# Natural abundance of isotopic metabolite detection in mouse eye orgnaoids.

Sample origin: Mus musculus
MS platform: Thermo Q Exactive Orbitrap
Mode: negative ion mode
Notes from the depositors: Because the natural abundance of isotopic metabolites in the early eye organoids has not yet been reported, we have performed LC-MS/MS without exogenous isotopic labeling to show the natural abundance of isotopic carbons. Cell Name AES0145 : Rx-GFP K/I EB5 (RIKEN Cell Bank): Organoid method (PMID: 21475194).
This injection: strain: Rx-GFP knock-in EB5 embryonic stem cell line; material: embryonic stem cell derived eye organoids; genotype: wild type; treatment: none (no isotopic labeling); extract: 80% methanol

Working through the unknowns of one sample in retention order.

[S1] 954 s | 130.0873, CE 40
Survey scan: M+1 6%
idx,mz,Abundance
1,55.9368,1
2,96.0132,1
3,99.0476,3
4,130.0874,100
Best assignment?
Composition C6H12NO2-; not identified further.

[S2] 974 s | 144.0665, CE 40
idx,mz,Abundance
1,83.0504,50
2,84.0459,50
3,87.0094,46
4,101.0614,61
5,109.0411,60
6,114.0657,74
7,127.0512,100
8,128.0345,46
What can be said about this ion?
Composition C6H10NO3-; not identified further. Confidence 0.99. The spectrum may be mixed.
Peak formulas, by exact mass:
- m/z 83.0504 C5H7O- (loss of CH3NO2)
- m/z 84.0459 C4H6NO- (loss of C2H4O2)
- m/z 87.0094 C3H3O3- (loss of C3H7N)
- m/z 101.0614 C5H9O2- (loss of HNCO)
- m/z 128.0345 C5H6NO3- (loss of CH4)

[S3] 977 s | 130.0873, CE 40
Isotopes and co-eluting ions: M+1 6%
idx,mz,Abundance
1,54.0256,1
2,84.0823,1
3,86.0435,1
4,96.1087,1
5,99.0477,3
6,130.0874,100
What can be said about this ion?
Composition C6H12NO2-; not identified further.

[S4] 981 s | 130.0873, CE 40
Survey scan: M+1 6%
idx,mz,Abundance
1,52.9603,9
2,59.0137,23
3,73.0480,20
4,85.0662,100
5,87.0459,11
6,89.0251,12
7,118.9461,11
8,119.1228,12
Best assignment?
Composition C6H12NO2-; not identified further. A better scan would help confirm this. Confidence 0.98.
Peak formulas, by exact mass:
- m/z 59.0137 C2H3O2- (loss of C4H9N)
- m/z 85.0662 C5H9O- (loss of CH3NO)
- m/z 87.0459 C4H7O2- (loss of C2H5N)

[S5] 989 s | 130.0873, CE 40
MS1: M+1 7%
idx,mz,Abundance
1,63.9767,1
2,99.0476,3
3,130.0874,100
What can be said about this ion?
Composition C6H12NO2-; not identified further. A better scan would help confirm this.

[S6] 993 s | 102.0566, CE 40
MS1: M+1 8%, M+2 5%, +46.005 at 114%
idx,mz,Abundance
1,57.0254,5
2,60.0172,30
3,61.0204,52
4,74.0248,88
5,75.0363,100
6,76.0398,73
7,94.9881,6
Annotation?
Mass differences fit C2H4 to 74.0248. Fragments with one fitting formula: 74.0248 C2H4NO2-.

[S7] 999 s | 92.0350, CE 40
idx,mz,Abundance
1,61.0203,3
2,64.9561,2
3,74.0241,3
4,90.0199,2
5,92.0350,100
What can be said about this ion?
Tentative composition C2H6NO3-. A better scan would help confirm this.

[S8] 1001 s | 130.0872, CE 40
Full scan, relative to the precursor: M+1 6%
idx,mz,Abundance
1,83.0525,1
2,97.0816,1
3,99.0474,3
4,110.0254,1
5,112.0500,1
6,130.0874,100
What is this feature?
Composition C6H12NO2-; not identified further.

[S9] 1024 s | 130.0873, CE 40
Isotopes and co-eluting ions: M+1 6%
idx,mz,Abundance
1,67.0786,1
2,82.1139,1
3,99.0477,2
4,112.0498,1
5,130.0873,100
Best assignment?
Composition C6H12NO2-; not identified further.

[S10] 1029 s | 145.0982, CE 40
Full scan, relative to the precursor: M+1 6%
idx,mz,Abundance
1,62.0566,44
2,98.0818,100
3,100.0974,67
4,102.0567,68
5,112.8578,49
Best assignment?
Tentative composition C6H13N2O2-. Some main peaks are unassigned, so the spectrum may be mixed.

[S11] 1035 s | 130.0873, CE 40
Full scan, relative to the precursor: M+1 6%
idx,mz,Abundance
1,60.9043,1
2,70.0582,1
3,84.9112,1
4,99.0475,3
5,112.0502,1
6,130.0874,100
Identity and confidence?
Composition C6H12NO2-; not identified further.

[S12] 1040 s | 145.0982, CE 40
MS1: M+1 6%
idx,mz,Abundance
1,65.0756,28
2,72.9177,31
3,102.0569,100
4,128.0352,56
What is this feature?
Composition C6H13N2O2-; not identified further. Some main peaks are unassigned, so the spectrum may be mixed.

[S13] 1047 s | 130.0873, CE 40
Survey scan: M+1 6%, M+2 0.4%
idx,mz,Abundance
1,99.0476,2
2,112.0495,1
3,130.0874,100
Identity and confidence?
Tentative composition C6H12NO2-.

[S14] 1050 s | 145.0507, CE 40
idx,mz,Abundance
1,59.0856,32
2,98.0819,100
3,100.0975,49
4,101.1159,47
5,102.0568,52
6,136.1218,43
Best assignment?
Tentative composition C6H9O4-. Some main peaks are unassigned, so the spectrum may be mixed. The spectrum may be mixed.

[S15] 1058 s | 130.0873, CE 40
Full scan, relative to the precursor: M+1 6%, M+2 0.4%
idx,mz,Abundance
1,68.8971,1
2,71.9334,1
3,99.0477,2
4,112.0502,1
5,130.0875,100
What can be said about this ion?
Composition C6H12NO2-; not identified further.

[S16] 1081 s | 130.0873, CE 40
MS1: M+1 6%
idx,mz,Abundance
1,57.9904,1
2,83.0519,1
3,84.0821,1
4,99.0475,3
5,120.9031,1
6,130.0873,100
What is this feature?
Composition C6H12NO2-; not identified further.

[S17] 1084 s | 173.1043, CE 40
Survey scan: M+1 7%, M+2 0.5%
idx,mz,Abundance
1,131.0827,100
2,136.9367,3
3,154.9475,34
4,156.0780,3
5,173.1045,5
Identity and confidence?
[M-H]- of C6H14N4O2, probably Arginine, NC(N)=NCCCC(N)C(=O)O. Class: Carboxylic acids and derivatives. Confidence 0.90.
Peak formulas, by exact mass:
- m/z 131.0827 C5H11N2O2- (loss of CH2N2)
- m/z 173.1045 precursor
Chance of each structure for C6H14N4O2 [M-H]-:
- 0.90 Arginine, NC(N)=NCCCC(N)C(=O)O
- 0.10 not listed

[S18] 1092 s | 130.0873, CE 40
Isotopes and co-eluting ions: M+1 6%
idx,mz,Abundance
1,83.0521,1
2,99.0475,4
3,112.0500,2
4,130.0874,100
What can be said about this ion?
Composition C6H12NO2-; not identified further.

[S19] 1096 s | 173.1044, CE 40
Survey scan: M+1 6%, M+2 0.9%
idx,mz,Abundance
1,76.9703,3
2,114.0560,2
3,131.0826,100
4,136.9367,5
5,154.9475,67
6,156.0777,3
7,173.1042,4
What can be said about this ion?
[M-H]- of C6H14N4O2, probably Arginine, NC(N)=NCCCC(N)C(=O)O. Confidence 0.79.
Peak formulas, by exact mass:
- m/z 131.0826 C5H11N2O2- (loss of CH2N2)
- m/z 173.1042 precursor
Chance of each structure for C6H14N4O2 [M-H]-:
- 0.79 Arginine, NC(N)=NCCCC(N)C(=O)O
- 0.21 not listed

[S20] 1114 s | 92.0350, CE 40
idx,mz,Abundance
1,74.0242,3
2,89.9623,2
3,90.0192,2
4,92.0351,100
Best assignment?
Tentative composition C2H6NO3-.

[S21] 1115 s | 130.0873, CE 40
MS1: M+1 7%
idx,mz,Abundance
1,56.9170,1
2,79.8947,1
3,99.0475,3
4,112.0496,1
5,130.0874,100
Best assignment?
Composition C6H12NO2-; not identified further.

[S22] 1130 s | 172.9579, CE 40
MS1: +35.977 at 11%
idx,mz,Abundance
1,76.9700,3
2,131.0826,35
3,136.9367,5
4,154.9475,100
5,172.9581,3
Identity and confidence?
Likely inorganic or metal-containing ion. Confidence 0.80.

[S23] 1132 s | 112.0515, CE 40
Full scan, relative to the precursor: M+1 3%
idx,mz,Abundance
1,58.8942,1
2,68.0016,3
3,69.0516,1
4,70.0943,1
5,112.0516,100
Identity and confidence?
Ion C4H6N3O-, likely [M-H]- of C4H7N3O; structure open. Confidence 0.88.
Peak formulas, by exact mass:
- m/z 68.0016 C2N2O-•
- m/z 112.0516 precursor

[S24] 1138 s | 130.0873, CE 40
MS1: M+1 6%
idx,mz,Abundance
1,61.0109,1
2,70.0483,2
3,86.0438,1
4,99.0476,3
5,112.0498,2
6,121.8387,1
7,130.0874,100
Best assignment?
Composition C6H12NO2-; not identified further.

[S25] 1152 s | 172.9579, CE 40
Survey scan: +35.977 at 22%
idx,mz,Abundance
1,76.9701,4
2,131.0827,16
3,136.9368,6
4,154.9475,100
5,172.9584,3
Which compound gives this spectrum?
Likely inorganic or metal-containing ion. A better scan would help confirm this. Confidence 0.78.

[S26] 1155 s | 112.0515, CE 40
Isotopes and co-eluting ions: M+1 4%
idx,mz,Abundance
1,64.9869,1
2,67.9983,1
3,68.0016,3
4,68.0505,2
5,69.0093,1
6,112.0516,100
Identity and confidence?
Ion C4H6N3O-, likely [M-H]- of C4H7N3O; structure open. Confidence 0.82.
Peak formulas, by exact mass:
- m/z 68.0016 C2N2O-•
- m/z 69.0093 C2HN2O- (loss of C2H5N)
- m/z 112.0516 precursor

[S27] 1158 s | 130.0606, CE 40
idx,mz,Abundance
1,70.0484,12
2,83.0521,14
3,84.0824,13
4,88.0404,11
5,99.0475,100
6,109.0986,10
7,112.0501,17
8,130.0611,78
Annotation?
Fragments with one fitting formula: 88.0404 C3H6NO2-. The spectrum may be mixed.

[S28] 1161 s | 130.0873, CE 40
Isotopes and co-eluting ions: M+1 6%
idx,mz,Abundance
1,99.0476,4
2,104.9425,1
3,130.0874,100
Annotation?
Composition C6H12NO2-; not identified further. A better scan would help confirm this.

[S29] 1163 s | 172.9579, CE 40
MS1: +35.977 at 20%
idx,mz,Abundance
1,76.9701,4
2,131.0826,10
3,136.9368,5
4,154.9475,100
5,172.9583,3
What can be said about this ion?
Likely inorganic or metal-containing ion. A better scan would help confirm this. Confidence 0.78.
